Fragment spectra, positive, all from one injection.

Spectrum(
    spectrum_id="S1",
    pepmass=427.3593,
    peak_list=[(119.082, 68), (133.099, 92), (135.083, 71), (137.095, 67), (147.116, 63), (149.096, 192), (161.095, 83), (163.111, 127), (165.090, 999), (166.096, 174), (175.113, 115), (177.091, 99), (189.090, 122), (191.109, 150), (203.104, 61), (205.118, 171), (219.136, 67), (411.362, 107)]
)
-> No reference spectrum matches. Candidate ion formulas, none certain: C29H47O2+ 0.46. Fragments with one fitting formula: 149.096 C10H13O+, 147.116 C11H15+. RT = 8.7 min

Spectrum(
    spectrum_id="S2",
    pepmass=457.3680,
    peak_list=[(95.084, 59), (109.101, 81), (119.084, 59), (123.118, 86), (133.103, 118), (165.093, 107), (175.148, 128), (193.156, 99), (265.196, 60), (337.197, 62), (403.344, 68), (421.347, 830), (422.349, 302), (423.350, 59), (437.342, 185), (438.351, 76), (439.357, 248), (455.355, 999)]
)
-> Ion formula C30H49O3+; adduct and structure open. This scan alone may not settle the call. RT = 8.5 min

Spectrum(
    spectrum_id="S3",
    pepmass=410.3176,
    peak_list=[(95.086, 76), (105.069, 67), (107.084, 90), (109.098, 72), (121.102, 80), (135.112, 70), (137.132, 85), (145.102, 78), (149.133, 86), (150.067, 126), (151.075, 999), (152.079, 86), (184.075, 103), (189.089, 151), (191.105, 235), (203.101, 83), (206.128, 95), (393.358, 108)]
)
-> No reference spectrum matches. No confident formula. Fragments with one fitting formula: 149.133 C11H17+, 137.132 C10H17+, 105.069 C8H9+, 95.086 C7H11+. RT = 9.8 min

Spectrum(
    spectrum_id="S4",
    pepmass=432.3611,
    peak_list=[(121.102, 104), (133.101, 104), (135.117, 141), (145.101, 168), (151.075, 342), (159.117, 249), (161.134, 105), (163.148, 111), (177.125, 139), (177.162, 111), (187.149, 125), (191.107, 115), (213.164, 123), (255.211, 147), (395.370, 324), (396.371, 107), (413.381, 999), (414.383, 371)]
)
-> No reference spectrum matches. No confident formula. Fragments with one fitting formula: 163.148 C12H19+, 159.117 C12H15+, 145.101 C11H13+, 135.117 C10H15+, 133.101 C10H13+, 121.102 C9H13+. RT = 9.1 min

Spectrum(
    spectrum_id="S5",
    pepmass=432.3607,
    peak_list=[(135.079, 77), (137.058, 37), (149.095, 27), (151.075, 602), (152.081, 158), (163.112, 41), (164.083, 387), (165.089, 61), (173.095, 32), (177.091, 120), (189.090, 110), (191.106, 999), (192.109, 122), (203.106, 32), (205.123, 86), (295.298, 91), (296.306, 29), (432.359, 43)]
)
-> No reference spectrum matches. Candidate ion formulas, none certain: C26H46N3O2+ 0.59. If right, neutral C26H45N3O2, [M+H]+. Assuming C26H46N3O2+: main product ions: 205.123 C13H17O2+, 191.106 C12H15O2+, 177.091 C11H13O2+, 164.083 C8H10N3O+, 163.112 C11H15O+, 151.075 C9H11O2+. RT = 9.8 min

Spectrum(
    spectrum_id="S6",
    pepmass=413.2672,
    peak_list=[(105.069, 108, "C8H9+"), (107.084, 141), (119.085, 155, "C9H11+"), (133.100, 97, "C10H13+"), (135.116, 122, "C10H15+"), (145.100, 111), (147.117, 230, "C11H15+"), (159.117, 496, "C12H15+"), (161.132, 197, "C12H17+"), (173.134, 250), (187.147, 117), (189.016, 135, "C8H6NaO4+"), (199.150, 182), (213.163, 188, "C16H21+"), (301.142, 660, "C16H22NaO4+ (C8H16 lost)"), (395.370, 525), (396.372, 120), (413.267, 999, "C24H38NaO4+ precursor")]
)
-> Ion C24H38NaO4+, likely [M+Na]+ of C24H38O4; structure open. Likely class: Steroids and steroid derivatives. RT = 9.7 min.
Ranked candidates for C24H38O4 [M+Na]+: Apocholic acid, CC(CCC(=O)O)C1CCC2=C3CCC4CC(O)CCC4(C)C3CC(O)C21C (0.34); something else (0.66)

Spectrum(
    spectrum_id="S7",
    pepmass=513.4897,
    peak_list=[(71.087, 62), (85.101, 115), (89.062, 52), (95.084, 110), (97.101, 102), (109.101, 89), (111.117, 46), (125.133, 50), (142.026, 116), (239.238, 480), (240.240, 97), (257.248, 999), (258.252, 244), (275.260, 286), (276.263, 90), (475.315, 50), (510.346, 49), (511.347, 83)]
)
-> The ion at 257.248 would be the monomer if this is a proton-bound dimer. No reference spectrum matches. Candidate ion formulas, none certain: C32H65O4+ 0.69. If right, neutral C32H64O4, [M+H]+. Assuming C32H65O4+: peaks explained: 257.248 C16H33O2+, 239.238 C16H31O+, 125.133 C9H17+, 111.117 C8H15+, 109.101 C8H13+, 97.101 C7H13+, 85.101 C6H13+. RT = 8.9 min

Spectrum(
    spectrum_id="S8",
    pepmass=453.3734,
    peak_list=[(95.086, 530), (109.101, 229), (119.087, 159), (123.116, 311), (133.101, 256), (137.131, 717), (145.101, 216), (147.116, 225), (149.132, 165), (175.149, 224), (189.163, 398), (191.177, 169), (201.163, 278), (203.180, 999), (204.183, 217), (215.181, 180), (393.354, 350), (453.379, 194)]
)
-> Ion formula C31H49O2+; adduct and structure open. RT = 10.3 min

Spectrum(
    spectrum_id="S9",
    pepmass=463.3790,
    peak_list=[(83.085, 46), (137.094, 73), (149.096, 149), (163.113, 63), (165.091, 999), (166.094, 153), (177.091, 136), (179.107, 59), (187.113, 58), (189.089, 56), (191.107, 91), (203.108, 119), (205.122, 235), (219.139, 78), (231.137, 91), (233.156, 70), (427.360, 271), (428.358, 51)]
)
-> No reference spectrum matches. Candidate ion formulas, none certain: C29H51O4+ 0.74. If right, neutral C29H50O4, [M+H]+. Assuming C29H51O4+: fragments: 231.137 C15H19O2+, 219.139 C14H19O2+, 205.122 C13H17O2+, 191.107 C12H15O2+, 179.107 C11H15O2+, 177.091 C11H13O2+, 165.091 C10H13O2+, 149.096 C10H13O+, 83.085 C6H11+. RT = 8.7 min

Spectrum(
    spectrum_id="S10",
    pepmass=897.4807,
    peak_list=[(107.049, 75, "C7H7O+"), (149.057, 90), (163.111, 239, "C11H15O+"), (415.173, 182, "C23H27O7+"), (416.187, 61), (457.188, 61, "C25H29O8+"), (471.235, 77), (563.228, 999, "C32H35O9+"), (564.228, 272), (565.233, 78), (619.293, 719, "C36H43O9+"), (620.301, 308), (621.291, 79, "C32H45O12+"), (675.353, 510, "C40H51O9+"), (676.362, 301, "C40H52O9+•"), (711.277, 79, "C41H43O11+ (C12H26O lost)"), (767.354, 72), (823.398, 67)]
)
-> Tentative composition C53H69O12+. RT = 11.2 min.
Ranked candidates for C53H68O12 [M+H]+: CC(C)(C)c1cc(CCC(=O)OCC(COC(=O)CCc2ccc(O)cc2)(COC(=O)CCc2ccc(O)cc2)COC(=O)CCc2cc(C(C)(C)C)c(O)c(C(C)(C)C)c2)ccc1O (in silico) (0.14); something else (0.86)

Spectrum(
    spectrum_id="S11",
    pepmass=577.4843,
    peak_list=[(95.085, 190, "C7H11+"), (107.086, 160, "C8H11+"), (109.100, 123), (121.102, 197, "C9H13+"), (123.117, 145, "C9H15+"), (133.101, 147, "C10H13+"), (135.116, 161, "C10H15+"), (147.117, 247, "C11H15+"), (149.133, 204, "C11H17+"), (151.148, 109, "C11H19+"), (153.128, 109, "C10H17O+"), (161.129, 162), (165.128, 269, "C11H17O+"), (265.254, 475), (277.216, 999, "C18H29O2+"), (278.220, 189), (295.229, 625), (575.509, 148)]
)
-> Tentative composition C36H65O5+. RT = 9.8 min

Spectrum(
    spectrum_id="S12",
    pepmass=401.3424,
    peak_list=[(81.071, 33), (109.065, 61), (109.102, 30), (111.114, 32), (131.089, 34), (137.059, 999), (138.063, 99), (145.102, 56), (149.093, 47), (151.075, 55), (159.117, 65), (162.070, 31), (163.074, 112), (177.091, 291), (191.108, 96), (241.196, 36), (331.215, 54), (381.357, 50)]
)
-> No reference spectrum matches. Candidate ion formulas, none certain: C27H45O2+ 0.76. Assuming C27H45O2+: main product ions: 177.091 C11H13O2+, 163.074 C10H11O2+, 159.117 C12H15+, 151.075 C9H11O2+, 137.059 C8H9O2+, 109.065 C7H9O+. RT = 8.8 min

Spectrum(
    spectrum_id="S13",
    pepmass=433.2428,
    peak_list=[(83.086, 69, "C6H11+"), (97.100, 194, "C7H13+"), (125.096, 424, "C8H13O+"), (126.098, 63), (153.087, 83), (171.099, 211), (189.111, 304), (227.128, 999, "C12H19O4+"), (228.134, 115), (245.137, 267, "C12H21O5+ (C9H16O4 lost)"), (246.140, 100), (397.223, 92, "C21H33O7+ (2 H2O lost)"), (415.230, 150), (430.267, 109)]
)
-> Tentative composition C21H37O9+. RT = 5.4 min

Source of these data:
Sample origin: Homo sapiens
Instrument: maXis
Preparation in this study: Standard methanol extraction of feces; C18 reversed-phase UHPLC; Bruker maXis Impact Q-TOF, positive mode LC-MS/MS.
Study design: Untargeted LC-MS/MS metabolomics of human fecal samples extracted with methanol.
Extract: methanol
Method: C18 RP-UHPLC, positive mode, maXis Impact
Material: feces
Data set: DDW fecal samples
Accession: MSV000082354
